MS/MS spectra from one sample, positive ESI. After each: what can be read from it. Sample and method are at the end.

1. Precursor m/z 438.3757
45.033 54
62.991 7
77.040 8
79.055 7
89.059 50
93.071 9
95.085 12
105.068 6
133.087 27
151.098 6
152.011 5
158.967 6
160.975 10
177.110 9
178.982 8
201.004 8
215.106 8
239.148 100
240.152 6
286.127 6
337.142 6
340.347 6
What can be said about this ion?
Likely formula C23H48O6 ([M+NH4]+, ion C23H52NO6+). A better scan would help confirm this. tR 1374 s.
Chance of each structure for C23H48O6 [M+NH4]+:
  2-[2-[2-[2-(2-tridecoxyethoxy)ethoxy]ethoxy]ethoxy]ethanol, CCCCCCCCCCCCCOCCOCCOCCOCCOCCO: 0.25
  none of these: 0.75
Fragment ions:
  m/z 239.148 C10H23O6+ (loss of C13H29N)
  m/z 95.085 C7H11+
  m/z 79.055 C6H7+
  m/z 45.033 C2H5O+

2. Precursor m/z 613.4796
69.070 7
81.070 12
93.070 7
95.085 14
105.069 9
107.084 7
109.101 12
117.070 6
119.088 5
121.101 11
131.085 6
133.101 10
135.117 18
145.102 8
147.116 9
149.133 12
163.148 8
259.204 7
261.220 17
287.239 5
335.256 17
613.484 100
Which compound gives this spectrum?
Likely formula C39H64O5 ([M+H]+, ion C39H65O5+). Likely class: Glycerolipids. tR 1375 s.
Fragment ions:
  m/z 613.484 C39H65O5+ precursor
  m/z 335.256 C21H35O3+
  m/z 287.239 C20H31O+
  m/z 261.220 C18H29O+
  m/z 259.204 C18H27O+
  m/z 163.148 C12H19+
  m/z 149.133 C11H17+
  m/z 147.116 C11H15+
  m/z 145.102 C11H13+
  m/z 135.117 C10H15+
  m/z 133.101 C10H13+
  m/z 131.085 C10H11+
  m/z 121.101 C9H13+
  m/z 117.070 C9H9+
  m/z 109.101 C8H13+
  m/z 105.069 C8H9+
  m/z 95.085 C7H11+
  m/z 93.070 C7H9+
  m/z 81.070 C6H9+
  m/z 69.070 C5H9+

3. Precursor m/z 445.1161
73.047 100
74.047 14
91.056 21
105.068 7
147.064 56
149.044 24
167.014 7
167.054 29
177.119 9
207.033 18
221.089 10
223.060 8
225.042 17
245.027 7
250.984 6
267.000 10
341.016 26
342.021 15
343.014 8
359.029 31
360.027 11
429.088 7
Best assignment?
Tentative composition C20H26KN2O5S+. tR 1381 s.

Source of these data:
Instrument: Bruker Daltonics maXis series
Run type: pooled QC
Method: diluted 1:10 injection, positive mode
Project: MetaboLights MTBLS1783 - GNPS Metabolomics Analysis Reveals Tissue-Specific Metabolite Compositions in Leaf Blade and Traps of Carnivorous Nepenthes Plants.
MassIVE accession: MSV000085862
